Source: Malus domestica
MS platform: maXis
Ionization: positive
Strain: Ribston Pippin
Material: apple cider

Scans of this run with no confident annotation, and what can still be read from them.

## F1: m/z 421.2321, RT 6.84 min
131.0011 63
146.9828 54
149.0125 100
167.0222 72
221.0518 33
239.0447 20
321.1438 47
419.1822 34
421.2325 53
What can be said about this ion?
Ion formula C18H39NaO7P+; adduct and structure open. This scan alone may not settle the call.

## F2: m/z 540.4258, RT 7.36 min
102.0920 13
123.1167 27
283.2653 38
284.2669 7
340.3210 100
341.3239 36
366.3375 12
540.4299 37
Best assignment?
Likely formula C31H57NO6 ([M+H]+, ion C31H58NO6+). Likely class: Fatty Acyls. Confidence 0.81.
Structure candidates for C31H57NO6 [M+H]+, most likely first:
- CCCCCCCCCCCCCCCC(=O)OCCN1C(C)(C)CC(OC(=O)CCC(=O)O)CC1(C)C (in silico) (0.23)
- other (0.77)
Assigned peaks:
- m/z 102.0920 C5H12NO+
- m/z 123.1167 C9H15+
- m/z 340.3210 C21H42NO2+
- m/z 366.3375 C23H44NO2+
- m/z 540.4299 C31H58NO6+ (precursor)

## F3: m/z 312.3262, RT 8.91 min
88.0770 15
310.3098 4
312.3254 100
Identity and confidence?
Ion formula C20H42NO+; adduct and structure open. This scan alone may not settle the call.

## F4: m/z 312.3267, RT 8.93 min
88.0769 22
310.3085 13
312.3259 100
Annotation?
Ion formula C20H42NO+; adduct and structure open. This scan alone may not settle the call.

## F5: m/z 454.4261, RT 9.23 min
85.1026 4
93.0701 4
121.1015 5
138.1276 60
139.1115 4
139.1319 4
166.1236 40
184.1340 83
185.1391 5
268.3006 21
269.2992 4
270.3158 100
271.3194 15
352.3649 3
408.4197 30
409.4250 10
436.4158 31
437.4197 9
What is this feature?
Tentatively 10-(octadecylamino)-10-oxodecanoic acid, CCCCCCCCCCCCCCCCCCNC(=O)CCCCCCCCC(=O)O or a related isomer (C28H55NO3, [M+H]+). Likely class: Fatty Acyls. Confidence 0.69.
Structure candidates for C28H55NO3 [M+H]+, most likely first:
- 10-(octadecylamino)-10-oxodecanoic acid, CCCCCCCCCCCCCCCCCCNC(=O)CCCCCCCCC(=O)O (0.69)
- other (0.31)
Assigned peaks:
- m/z 121.1015 C9H13+
- m/z 138.1276 C9H16N+
- m/z 139.1115 C9H15O+
- m/z 166.1236 C10H16NO+
- m/z 184.1340 C10H18NO2+
- m/z 268.3006 C18H38N+
- m/z 270.3158 C18H40N+
- m/z 408.4197 C27H54NO+
- m/z 436.4158 C28H54NO2+

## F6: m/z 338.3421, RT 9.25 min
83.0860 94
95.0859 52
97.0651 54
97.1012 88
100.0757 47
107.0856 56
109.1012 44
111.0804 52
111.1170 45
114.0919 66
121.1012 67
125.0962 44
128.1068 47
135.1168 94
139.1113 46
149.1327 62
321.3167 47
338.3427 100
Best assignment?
Likely formula C22H43NO ([M+H]+, ion C22H44NO+). Likely class: Fatty Acyls. Confidence 0.97.
Assigned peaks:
- m/z 83.0860 C6H11+
- m/z 95.0859 C7H11+
- m/z 97.0651 C6H9O+
- m/z 97.1012 C7H13+
- m/z 100.0757 C5H10NO+
- m/z 107.0856 C8H11+
- m/z 109.1012 C8H13+
- m/z 111.0804 C7H11O+
- m/z 111.1170 C8H15+
- m/z 114.0919 C6H12NO+
- m/z 121.1012 C9H13+
- m/z 125.0962 C8H13O+
- m/z 128.1068 C7H14NO+
- m/z 135.1168 C10H15+
- m/z 139.1113 C9H15O+
- m/z 149.1327 C11H17+
- m/z 338.3427 C22H44NO+ (precursor)

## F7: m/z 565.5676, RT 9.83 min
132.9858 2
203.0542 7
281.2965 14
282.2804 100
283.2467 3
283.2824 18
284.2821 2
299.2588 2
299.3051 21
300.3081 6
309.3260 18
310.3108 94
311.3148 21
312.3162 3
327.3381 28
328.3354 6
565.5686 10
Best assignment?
Ion formula C36H73N2O2+; adduct and structure open. Likely class: Fatty Acyls. Confidence 1.00.
Assigned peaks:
- m/z 299.3051 C18H39N2O+
- m/z 309.3260 C20H41N2+
- m/z 310.3108 C20H40NO+
- m/z 327.3381 C20H43N2O+
- m/z 565.5686 C36H73N2O2+ (precursor)

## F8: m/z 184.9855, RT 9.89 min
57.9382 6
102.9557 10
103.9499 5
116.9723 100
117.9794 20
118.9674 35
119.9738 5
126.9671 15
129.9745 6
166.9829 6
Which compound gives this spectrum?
Reads as inorganic or metal-containing ion. Confidence 0.80.

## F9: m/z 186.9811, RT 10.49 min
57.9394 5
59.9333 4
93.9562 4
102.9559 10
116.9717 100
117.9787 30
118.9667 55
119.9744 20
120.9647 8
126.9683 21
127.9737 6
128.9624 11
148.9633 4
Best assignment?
Reads as inorganic or metal-containing ion. Confidence 0.80.

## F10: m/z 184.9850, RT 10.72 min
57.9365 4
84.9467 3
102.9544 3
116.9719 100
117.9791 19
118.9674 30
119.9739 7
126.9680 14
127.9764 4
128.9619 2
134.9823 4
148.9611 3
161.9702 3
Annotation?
Reads as inorganic or metal-containing ion. Confidence 0.80.

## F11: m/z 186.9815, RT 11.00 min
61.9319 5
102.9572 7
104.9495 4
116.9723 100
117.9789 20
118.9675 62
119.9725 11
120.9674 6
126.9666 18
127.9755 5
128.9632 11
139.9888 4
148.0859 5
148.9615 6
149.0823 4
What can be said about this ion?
Reads as inorganic or metal-containing ion. Confidence 0.80.

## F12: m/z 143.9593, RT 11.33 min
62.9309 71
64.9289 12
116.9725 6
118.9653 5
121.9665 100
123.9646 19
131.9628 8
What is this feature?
Reads as inorganic or metal-containing ion. Confidence 0.80.

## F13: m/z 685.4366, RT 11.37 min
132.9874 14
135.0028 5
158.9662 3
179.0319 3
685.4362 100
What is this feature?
Ion formula C42H63NaO4P+; adduct and structure open. This ion alone may not settle the call.

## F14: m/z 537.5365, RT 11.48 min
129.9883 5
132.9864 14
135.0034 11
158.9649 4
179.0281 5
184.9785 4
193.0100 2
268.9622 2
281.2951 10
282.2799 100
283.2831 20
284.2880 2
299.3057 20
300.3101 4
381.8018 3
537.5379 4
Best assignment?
Tentatively N-[2-(hexadecanoylamino)ethyl]hexadecanamide, CCCCCCCCCCCCCCCC(=O)NCCNC(=O)CCCCCCCCCCCCCCC or a related isomer (C34H68N2O2, [M+H]+). Likely class: Fatty Acyls. This scan alone may not settle the call. Confidence 0.59.
Structure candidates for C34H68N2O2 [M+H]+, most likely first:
- N-[2-(hexadecanoylamino)ethyl]hexadecanamide, CCCCCCCCCCCCCCCC(=O)NCCNC(=O)CCCCCCCCCCCCCCC (0.59)
- other (0.41)
Assigned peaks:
- m/z 281.2951 C18H37N2+
- m/z 282.2799 C18H36NO+
- m/z 299.3057 C18H39N2O+
- m/z 537.5379 C34H69N2O2+ (precursor)

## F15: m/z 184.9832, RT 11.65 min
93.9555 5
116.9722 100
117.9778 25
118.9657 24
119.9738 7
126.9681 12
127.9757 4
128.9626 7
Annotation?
Reads as inorganic or metal-containing ion. Confidence 0.80.

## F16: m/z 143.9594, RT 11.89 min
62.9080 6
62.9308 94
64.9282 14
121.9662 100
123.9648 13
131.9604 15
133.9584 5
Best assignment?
Reads as inorganic or metal-containing ion. Confidence 0.80.

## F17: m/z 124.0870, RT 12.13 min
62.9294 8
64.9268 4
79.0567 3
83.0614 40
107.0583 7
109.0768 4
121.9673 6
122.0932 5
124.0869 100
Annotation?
Ion formula C6H10N3+; adduct and structure open. This scan alone may not settle the call. Confidence 0.98.
Assigned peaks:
- m/z 83.0614 C4H7N2+
- m/z 124.0869 C6H10N3+ (precursor)

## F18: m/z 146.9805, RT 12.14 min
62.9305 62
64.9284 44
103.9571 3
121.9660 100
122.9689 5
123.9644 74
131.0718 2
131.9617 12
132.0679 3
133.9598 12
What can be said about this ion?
Reads as inorganic or metal-containing ion. Confidence 0.80.

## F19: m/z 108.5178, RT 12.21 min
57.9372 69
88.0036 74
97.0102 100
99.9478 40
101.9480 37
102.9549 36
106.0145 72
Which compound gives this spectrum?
Reads as inorganic or metal-containing ion. This scan alone may not settle the call. Confidence 0.78.

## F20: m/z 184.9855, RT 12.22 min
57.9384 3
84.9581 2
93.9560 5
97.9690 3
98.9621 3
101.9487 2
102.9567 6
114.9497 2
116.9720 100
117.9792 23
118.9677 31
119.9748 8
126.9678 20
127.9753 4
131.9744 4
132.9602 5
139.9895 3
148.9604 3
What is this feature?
Reads as inorganic or metal-containing ion. Confidence 0.80.

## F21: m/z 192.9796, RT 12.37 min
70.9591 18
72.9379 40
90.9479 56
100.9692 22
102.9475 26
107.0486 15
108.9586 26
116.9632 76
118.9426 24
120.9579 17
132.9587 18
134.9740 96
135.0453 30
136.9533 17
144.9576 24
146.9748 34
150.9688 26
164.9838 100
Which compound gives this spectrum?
Reads as inorganic or metal-containing ion. Confidence 0.80.

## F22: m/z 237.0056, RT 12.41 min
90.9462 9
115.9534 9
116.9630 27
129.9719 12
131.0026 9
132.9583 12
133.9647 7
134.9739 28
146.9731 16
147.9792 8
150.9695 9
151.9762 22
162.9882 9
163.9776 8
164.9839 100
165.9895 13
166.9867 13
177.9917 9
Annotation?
Reads as inorganic or metal-containing ion. Confidence 0.80.

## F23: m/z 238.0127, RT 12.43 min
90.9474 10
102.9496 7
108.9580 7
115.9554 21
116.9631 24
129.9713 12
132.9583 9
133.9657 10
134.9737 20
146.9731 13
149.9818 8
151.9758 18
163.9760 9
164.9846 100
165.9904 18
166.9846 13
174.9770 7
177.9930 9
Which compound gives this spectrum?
Reads as inorganic or metal-containing ion. Confidence 0.80.
